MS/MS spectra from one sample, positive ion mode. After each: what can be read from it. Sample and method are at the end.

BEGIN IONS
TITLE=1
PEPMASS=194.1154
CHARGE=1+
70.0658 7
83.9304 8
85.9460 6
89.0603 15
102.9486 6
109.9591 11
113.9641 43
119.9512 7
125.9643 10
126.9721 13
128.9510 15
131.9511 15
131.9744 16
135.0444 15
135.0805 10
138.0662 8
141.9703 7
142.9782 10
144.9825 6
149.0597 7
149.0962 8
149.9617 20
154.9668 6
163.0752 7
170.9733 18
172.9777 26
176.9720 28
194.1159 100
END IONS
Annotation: Likely inorganic or metal-containing ion. This scan alone may not settle the call. tR 144 s.

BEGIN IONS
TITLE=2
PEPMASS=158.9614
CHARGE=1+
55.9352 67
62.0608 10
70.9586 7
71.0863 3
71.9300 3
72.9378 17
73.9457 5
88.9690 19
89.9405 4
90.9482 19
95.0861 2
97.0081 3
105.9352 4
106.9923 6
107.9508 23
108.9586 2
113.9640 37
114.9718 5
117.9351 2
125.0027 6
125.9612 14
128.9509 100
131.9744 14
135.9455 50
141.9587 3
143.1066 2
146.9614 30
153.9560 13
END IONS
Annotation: Likely inorganic or metal-containing ion. tR 147 s.

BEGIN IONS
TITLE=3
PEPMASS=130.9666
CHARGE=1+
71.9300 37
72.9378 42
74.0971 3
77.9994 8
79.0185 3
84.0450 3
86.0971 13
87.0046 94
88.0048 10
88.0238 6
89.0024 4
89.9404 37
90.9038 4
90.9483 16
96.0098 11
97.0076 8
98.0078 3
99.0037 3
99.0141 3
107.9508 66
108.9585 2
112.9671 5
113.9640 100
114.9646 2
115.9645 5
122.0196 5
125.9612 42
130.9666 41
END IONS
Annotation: Reads as iron adduct ion (FeC2H5NO2+). tR 147 s.

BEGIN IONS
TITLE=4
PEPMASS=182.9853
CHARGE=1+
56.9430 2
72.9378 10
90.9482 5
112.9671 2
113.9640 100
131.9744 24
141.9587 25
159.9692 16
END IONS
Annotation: Likely inorganic or metal-containing ion. tR 148 s.

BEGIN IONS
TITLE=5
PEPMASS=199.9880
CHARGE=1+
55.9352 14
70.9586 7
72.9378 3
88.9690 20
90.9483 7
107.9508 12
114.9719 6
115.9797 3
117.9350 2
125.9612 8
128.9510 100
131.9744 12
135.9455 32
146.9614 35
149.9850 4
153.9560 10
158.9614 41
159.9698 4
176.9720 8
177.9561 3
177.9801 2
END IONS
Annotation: Likely inorganic or metal-containing ion. tR 148 s.

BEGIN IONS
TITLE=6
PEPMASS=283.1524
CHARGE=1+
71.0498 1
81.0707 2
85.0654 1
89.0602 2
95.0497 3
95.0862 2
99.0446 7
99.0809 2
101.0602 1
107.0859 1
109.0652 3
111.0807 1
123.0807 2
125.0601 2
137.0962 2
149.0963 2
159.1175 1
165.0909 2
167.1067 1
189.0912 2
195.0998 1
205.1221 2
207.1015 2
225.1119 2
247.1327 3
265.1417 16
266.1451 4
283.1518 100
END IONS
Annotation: C13H24NaO5+; most likely C13H24O5 as [M+Na]+. No structure assigned. This scan alone may not settle the call. tR 148 s.
Assigned peaks: 71.0498 C4H7O+; 81.0707 C6H9+; 85.0654 C5H9O+ loss of C8H15NaO4; 89.0602 C4H9O2+ loss of C9H15NaO3; 95.0497 C6H7O+ loss of C7H17NaO4; 95.0862 C7H11+ loss of C6H13NaO5; 99.0446 C5H7O2+ loss of C8H17NaO3; 99.0809 C6H11O+ loss of C7H13NaO4; 101.0602 C5H9O2+ loss of C8H15NaO3; 107.0859 C8H11+ loss of C5H13NaO5; 109.0652 C7H9O+ loss of C6H15NaO4; 111.0807 C7H11O+ loss of C6H13NaO4; 123.0807 C8H11O+ loss of C5H13NaO4; 125.0601 C7H9O2+ loss of C6H15NaO3; 137.0962 C9H13O+ loss of C4H11NaO4; 149.0963 C10H13O+ loss of C3H11NaO4; 159.1175 C12H15+ loss of CH9NaO5; 165.0909 C10H13O2+ loss of C3H11NaO3; 167.1067 C10H15O2+ loss of C3H9NaO3; 195.0998 C9H16NaO3+ loss of C4H8O2; 205.1221 C13H17O2+ loss of H7NaO3; 265.1417 C13H22NaO4+ loss of H2O; 283.1518 C13H24NaO5+ precursor

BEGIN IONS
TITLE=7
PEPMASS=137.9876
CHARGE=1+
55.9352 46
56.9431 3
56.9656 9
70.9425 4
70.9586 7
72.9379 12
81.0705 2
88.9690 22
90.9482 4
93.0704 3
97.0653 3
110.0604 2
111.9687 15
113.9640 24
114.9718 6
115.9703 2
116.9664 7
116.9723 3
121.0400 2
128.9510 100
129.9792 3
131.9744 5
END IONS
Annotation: Likely inorganic or metal-containing ion. tR 149 s.

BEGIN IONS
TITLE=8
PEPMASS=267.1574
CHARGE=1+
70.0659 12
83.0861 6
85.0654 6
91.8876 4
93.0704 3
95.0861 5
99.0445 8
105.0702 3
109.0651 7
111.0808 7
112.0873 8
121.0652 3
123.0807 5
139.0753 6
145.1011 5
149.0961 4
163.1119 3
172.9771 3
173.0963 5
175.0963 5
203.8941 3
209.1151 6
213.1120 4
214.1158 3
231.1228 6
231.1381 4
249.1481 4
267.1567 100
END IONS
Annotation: Losses from the precursor: H2O to 249.1481. Small ions: 163.1119 C11H15O+, 149.0961 C10H13O+, 123.0807 C8H11O+, 112.0873 C5H10N3+, 111.0808 C7H11O+, 109.0651 C7H9O+, 105.0702 C8H9+, 99.0445 C5H7O2+, 95.0861 C7H11+, 85.0654 C5H9O+, 83.0861 C6H11+. No formula scored well. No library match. tR 149 s.

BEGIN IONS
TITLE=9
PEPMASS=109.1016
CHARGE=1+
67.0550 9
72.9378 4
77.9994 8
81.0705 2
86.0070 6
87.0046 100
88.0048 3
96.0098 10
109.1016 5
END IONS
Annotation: The ion is C8H13+. This scan alone may not settle the call. Some main peaks are unassigned, so the spectrum may be mixed. tR 151 s.

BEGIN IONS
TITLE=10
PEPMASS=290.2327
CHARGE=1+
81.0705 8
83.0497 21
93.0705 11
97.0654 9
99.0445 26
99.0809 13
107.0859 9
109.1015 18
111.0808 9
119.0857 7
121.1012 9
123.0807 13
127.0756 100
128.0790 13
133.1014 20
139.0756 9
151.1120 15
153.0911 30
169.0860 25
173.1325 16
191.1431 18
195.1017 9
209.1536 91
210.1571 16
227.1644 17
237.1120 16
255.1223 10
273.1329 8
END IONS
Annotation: Ion formula probably C15H32NO4+. tR 152 s.
Assigned peaks: 81.0705 C6H9+; 83.0497 C5H7O+; 93.0705 C7H9+ loss of C8H23NO4; 97.0654 C6H9O+ loss of C9H23NO3; 99.0445 C5H7O2+ loss of C10H25NO2; 99.0809 C6H11O+ loss of C9H21NO3; 107.0859 C8H11+ loss of C7H21NO4; 109.1015 C8H13+ loss of C7H19NO4; 111.0808 C7H11O+ loss of C8H21NO3; 119.0857 C9H11+ loss of C6H21NO4; 121.1012 C9H13+ loss of C6H19NO4; 123.0807 C8H11O+ loss of C7H21NO3; 127.0756 C7H11O2+ loss of C8H21NO2; 133.1014 C10H13+ loss of C5H19NO4; 139.0756 C8H11O2+ loss of C7H21NO2; 151.1120 C10H15O+ loss of C5H17NO3; 153.0911 C9H13O2+ loss of C6H19NO2; 173.1325 C13H17+ loss of C2H15NO4; 191.1431 C13H19O+ loss of C2H13NO3; 209.1536 C13H21O2+ loss of C2H11NO2; 227.1644 C13H23O3+ loss of C2H9NO

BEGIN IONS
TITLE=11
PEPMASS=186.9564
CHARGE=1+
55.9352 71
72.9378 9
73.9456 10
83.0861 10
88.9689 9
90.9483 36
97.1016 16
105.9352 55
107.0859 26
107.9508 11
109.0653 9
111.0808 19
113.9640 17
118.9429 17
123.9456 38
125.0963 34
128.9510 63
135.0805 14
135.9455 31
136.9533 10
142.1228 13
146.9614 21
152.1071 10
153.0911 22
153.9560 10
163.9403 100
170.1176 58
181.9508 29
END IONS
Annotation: Likely inorganic or metal-containing ion. tR 154 s.

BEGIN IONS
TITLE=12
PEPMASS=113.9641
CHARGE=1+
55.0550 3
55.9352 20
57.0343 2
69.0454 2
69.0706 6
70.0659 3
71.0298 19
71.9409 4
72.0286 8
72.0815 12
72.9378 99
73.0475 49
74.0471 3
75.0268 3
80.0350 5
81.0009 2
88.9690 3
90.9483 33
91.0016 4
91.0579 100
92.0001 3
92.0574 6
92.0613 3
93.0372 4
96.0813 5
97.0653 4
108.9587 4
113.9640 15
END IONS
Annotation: Reads as iron adduct ion (FeC2H4NO+). tR 155 s.

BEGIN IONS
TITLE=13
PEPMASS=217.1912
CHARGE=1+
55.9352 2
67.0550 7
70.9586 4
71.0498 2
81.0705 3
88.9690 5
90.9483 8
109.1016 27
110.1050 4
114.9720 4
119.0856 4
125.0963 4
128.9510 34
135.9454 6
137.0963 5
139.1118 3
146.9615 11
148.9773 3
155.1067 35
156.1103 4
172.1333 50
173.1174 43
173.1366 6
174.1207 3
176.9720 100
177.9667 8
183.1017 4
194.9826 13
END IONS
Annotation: Ion formula probably C11H25N2O2+. Another ion of the same compound would help confirm this. Some main peaks are unassigned, so the spectrum may be mixed. tR 155 s.

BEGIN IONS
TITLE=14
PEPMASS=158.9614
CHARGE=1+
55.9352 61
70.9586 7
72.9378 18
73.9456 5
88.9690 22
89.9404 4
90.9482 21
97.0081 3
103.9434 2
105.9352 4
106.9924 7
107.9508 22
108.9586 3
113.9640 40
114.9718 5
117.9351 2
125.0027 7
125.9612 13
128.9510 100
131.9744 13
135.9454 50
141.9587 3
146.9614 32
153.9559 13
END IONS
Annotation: Likely inorganic or metal-containing ion. tR 157 s.

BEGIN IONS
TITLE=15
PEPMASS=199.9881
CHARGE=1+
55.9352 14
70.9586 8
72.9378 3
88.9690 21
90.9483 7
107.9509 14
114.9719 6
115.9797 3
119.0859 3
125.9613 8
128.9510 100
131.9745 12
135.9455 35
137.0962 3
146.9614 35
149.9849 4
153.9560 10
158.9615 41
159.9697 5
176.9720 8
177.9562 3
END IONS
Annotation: Likely inorganic or metal-containing ion. tR 159 s.

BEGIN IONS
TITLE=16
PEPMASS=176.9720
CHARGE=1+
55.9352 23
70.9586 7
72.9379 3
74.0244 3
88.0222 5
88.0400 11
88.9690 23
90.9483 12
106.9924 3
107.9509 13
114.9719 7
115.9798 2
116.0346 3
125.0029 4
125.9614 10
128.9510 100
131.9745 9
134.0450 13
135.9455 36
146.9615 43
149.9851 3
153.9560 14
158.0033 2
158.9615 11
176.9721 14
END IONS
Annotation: Likely inorganic or metal-containing ion. tR 159 s.

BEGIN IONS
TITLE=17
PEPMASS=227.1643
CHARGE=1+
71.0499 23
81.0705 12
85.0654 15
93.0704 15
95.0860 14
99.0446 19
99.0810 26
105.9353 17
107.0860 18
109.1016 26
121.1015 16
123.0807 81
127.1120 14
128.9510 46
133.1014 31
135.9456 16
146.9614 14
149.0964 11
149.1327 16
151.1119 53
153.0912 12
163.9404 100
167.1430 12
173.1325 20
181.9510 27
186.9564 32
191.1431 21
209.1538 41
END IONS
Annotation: C13H23O3+; most likely C13H22O3 as [M+H]+. No structure assigned. tR 161 s.
Assigned peaks: 71.0499 C4H7O+ loss of C9H16O2; 81.0705 C6H9+ loss of C7H14O3; 85.0654 C5H9O+ loss of C8H14O2; 93.0704 C7H9+ loss of C6H14O3; 95.0860 C7H11+ loss of C6H12O3; 99.0446 C5H7O2+ loss of C8H16O; 99.0810 C6H11O+ loss of C7H12O2; 107.0860 C8H11+ loss of C5H12O3; 109.1016 C8H13+ loss of C5H10O3; 121.1015 C9H13+ loss of C4H10O3; 123.0807 C8H11O+ loss of C5H12O2; 127.1120 C8H15O+ loss of C5H8O2; 133.1014 C10H13+ loss of C3H10O3; 149.0964 C10H13O+ loss of C3H10O2; 149.1327 C11H17+ loss of C2H6O3; 151.1119 C10H15O+ loss of C3H8O2; 153.0912 C9H13O2+ loss of C4H10O; 167.1430 C11H19O+ loss of C2H4O2; 173.1325 C13H17+ loss of 3 H2O; 191.1431 C13H19O+ loss of 2 H2O; 209.1538 C13H21O2+ loss of H2O

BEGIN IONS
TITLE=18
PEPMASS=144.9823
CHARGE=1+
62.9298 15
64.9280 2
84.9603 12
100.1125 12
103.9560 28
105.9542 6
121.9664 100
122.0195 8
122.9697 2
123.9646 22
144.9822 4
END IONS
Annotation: Likely inorganic or metal-containing ion. tR 165 s.

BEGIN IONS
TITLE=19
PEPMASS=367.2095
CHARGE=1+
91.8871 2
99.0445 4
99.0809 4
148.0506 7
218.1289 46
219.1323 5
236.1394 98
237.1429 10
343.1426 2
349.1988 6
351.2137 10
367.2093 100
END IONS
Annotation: [M+Na]+ of C18H32O6; a weak lead is delta14-9-PhytoF, CCC(O)C=CC(O)C1CC(O)C(CCCCCCCC(=O)O)O1 or something close to it. This scan alone may not settle the call. tR 165 s.
Possible structures for C18H32O6 [M+Na]+ (probability): delta14-9-PhytoF, CCC(O)C=CC(O)C1CC(O)C(CCCCCCCC(=O)O)O1 (0.12); delta10-13-PhytoF, CCC1OC(C(O)C=CC(O)CCCCCCCC(=O)O)CC1O (0.05); delta14-10-PhytoF, CCC(O)C=CC1OC(C(O)CCCCCCCC(=O)O)CC1O (0.05); FA 18:2+4O, CCC(O)C1CC(O)C(C=CC(O)CCCCCCCC(=O)O)O1 (0.05); CCC(O)C1CC(O)C(CC=CCC(O)CCCCCC(=O)O)O1 (0.04); none of these (0.69)
Assigned peaks: 99.0445 C5H7O2+; 349.1988 C18H30NaO5+ loss of H2O; 367.2093 C18H32NaO6+ precursor

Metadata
Source: Homo sapiens
Acquired on: Q Exactive
Study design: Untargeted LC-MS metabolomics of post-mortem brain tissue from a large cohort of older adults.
Material: brain tissue
Title: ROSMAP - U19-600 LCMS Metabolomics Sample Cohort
Keywords: brain
